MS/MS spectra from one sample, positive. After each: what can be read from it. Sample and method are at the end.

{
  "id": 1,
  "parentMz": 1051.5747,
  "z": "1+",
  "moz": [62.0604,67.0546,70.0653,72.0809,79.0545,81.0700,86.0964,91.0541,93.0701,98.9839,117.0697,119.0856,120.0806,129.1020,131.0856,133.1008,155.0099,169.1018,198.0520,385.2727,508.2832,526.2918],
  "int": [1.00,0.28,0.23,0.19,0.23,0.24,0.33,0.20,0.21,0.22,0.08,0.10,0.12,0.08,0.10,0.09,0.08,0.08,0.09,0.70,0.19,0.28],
  "ion": ["C2H8NO+","C5H7+","C4H8N+","C4H10N+","C6H7+","C6H9+","C5H12N+","C7H7+","C7H9+","H4O4P+","C9H9+","C9H11+","C8H10N+","C6H13N2O+","C10H11+","C10H13+","C3H8O5P+","","C5H13NO5P+","","",""]
}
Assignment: Best ion formula, uncertain: C54H89N2O14P2+. Confidence 0.87. It comes off at 362 s.

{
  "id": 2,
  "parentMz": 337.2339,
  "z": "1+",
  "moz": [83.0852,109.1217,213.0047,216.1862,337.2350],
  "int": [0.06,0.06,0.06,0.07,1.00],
  "ion": ["C6H11+","","","C16H24+•","precursor"]
}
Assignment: Best ion formula, uncertain: C18H34NaO4+. Another ion of the same compound would help confirm this. Confidence 0.64. It comes off at 371 s.

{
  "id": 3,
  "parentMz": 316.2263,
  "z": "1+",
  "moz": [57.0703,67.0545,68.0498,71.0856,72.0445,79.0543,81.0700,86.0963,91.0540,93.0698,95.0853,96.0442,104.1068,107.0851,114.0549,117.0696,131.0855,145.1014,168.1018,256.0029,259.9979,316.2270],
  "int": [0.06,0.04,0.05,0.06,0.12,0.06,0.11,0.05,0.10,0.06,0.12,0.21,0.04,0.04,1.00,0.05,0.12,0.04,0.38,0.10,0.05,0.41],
  "ion": ["C4H9+","C5H7+","C4H6N+","C5H11+","C3H6NO+","C6H7+","C6H9+","C5H12N+","C7H7+","C7H9+","C7H11+","C5H6NO+","C5H14NO+","","C5H8NO2+","C9H9+","C10H11+","C11H13+","C9H14NO2+","","","precursor"]
}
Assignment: Best ion formula, uncertain: C20H30NO2+. Confidence 0.76. It comes off at 372 s.

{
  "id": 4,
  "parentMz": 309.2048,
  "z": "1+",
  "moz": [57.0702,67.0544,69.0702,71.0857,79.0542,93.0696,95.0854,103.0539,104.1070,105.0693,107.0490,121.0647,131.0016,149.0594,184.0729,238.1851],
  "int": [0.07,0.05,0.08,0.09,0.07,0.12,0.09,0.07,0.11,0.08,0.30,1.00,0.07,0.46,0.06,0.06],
  "ion": ["C4H9+","C5H7+","C5H9+","C5H11+","C6H7+","C7H9+","C7H11+","C8H7+","","C8H9+","C7H7O+","C8H9O+","","C9H9O2+","",""]
}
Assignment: Best ion formula, uncertain: C18H29O4+. This scan alone may not settle the call. Confidence 0.66. It comes off at 376 s.

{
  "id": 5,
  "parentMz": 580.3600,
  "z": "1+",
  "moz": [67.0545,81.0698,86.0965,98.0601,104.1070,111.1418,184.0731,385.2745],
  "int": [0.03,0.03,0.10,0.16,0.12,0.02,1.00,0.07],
  "ion": ["","","C5H12N+","C5H8NO+","C5H14NO+","","C5H15NO4P+","C25H37O3+"]
}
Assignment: Likely formula C28H54NO9P ([M+H]+, ion C28H55NO9P+). Confidence 0.90. It comes off at 379 s.

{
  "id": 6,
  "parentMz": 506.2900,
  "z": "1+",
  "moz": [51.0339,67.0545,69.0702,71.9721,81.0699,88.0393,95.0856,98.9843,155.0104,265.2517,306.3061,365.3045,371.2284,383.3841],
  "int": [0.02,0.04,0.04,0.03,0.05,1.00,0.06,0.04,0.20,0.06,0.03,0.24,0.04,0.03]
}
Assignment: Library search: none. Tentative formulas, best first: C26H45NNaO5S+ 0.10. Fragments with one fitting formula: 95.0856 C7H11+, 88.0393 C3H6NO2+. It comes off at 386 s.

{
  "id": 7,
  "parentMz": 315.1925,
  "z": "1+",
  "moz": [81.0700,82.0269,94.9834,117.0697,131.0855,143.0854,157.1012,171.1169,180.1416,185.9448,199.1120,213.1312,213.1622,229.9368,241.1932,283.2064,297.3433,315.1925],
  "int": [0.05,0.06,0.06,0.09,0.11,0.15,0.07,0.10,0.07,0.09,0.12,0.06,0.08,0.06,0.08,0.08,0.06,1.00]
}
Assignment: Ion formula C18H28NaO3+; adduct and structure open. Another ion of the same compound would help confirm this. It comes off at 415 s.

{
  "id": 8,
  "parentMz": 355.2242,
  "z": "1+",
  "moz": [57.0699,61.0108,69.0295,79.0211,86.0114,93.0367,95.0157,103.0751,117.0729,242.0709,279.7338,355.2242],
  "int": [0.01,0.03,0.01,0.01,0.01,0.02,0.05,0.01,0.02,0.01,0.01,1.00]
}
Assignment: Ion formula C21H32NaO3+; adduct and structure open. Another ion of the same compound would help confirm this. It comes off at 450 s.

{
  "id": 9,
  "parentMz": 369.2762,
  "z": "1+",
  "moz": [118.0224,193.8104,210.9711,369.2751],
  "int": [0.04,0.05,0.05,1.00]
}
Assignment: Ion formula C23H38NaO2+; adduct and structure open. Another ion of the same compound would help confirm this. It comes off at 490 s.

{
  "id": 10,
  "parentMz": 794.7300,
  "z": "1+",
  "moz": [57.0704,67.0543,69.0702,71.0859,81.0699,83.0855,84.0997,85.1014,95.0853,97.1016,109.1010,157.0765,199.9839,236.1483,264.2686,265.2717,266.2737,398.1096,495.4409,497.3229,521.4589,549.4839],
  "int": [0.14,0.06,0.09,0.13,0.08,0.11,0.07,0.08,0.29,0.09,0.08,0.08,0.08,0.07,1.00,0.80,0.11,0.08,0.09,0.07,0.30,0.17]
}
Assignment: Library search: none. No formula scored well. Fragments with one fitting formula: 109.1010 C8H13+, 97.1016 C7H13+, 95.0853 C7H11+, 85.1014 C6H13+, 83.0855 C6H11+, 81.0699 C6H9+, 71.0859 C5H11+, 69.0702 C5H9+, 67.0543 C5H7+, 57.0704 C4H9+. It comes off at 691 s.

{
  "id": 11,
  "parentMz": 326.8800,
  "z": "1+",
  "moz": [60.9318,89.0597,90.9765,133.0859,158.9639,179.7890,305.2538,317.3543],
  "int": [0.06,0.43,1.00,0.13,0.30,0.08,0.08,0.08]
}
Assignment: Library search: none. No formula scored well. Fragments with one fitting formula: 89.0597 C4H9O2+. Commonly read as 89.0597 (polyethylene glycol unit), though other structures fit. It comes off at 702 s.

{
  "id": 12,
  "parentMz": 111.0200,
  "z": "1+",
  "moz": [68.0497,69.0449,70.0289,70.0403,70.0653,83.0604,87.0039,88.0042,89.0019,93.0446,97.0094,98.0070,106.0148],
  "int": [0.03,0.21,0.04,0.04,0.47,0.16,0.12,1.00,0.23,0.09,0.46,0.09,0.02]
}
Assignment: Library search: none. No formula scored well. It comes off at 703 s.

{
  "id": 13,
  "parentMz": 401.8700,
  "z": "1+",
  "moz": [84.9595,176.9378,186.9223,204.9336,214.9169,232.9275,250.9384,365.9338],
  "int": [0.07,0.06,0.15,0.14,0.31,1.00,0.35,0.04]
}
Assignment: Reads as inorganic or metal-containing ion. Confidence 0.80. It comes off at 717 s.

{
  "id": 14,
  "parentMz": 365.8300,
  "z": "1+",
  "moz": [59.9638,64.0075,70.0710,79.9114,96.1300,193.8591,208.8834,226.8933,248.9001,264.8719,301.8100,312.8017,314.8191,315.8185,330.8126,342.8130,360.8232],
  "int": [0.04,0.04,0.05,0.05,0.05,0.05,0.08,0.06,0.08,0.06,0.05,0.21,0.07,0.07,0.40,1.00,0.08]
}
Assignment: Reads as inorganic or metal-containing ion. Confidence 0.80. It comes off at 720 s.

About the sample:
Organism or sample type: Mus musculus
MS platform: Q Exactive
Study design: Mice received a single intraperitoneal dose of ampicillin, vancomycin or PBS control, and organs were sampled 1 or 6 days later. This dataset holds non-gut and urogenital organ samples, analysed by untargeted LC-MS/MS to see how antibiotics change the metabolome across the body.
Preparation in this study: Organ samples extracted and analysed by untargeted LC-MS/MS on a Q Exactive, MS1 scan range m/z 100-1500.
Sex: female
Study: ABX 3D Mouse Plates 22-28
Keywords: 3DMouse
